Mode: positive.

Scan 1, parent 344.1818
344.182(23) = C15H26N3O6+ (precursor)
247.129(17) = C10H19N2O5+
245.114(29) = C10H17N2O5+
231.098(100) = C9H15N2O5+
211.144(9) = C11H19N2O2+
197.129(49) = C10H17N2O2+
183.149(13) = C10H19N2O+
183.113(8) = C9H15N2O2+
169.134(95) = C9H17N2O+
134.045(8) = C4H8NO4+
[M+H]+ of C15H25N3O6; a weak lead is Pro-Val-Glu, CC(C)C(NC(=O)C1CCCN1)C(=O)NC(CCC(=O)O)C(=O)O or something close to it. It comes off at 0.6 min.

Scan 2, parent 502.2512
458.273(9)
302.135(24) = C12H20N3O6+
298.140(10) = C13H20N3O5+
284.124(7) = C12H18N3O5+
227.139(8) = C11H19N2O3+
213.087(14) = C9H13N2O4+
188.111(5)
187.108(100) = C8H15N2O3+
185.092(11) = C8H13N2O3+
183.113(6) = C9H15N2O2+
Tentative composition C21H36N5O9+. It comes off at 0.6 min.

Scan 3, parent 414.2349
414.235(21) = C18H32N5O6+ (precursor)
371.241(12)
353.183(14) = C16H25N4O5+
244.130(100) = C10H18N3O4+
226.119(8) = C10H16N3O3+
187.108(57) = C8H15N2O3+
183.150(9) = C10H19N2O+
155.082(48) = C7H11N2O2+
143.118(18) = C7H15N2O+
127.087(27) = C6H11N2O+
Likely CC(N)C(=O)NC(C(=O)NCC(=O)N1CCCC1C(=O)NC(C)C(=O)O)C(C)C or a close isomer (C18H31N5O6, [M+H]+). Class: Polypeptides. It comes off at 0.6 min.
Structure candidates for C18H31N5O6 [M+H]+, most likely first: CC(N)C(=O)NC(C(=O)NCC(=O)N1CCCC1C(=O)NC(C)C(=O)O)C(C)C 0.71; not listed 0.29

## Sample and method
Organism or sample type: Streptomyces sp. CF124
MS platform: Q Exactive
Strain: Streptomyces sp. CF124
Method: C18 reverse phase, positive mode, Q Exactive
Medium: R2A
Extract: methanol-water (1:1)
Material: culture supernatant
Title: Populus trees 153 microbial isolates
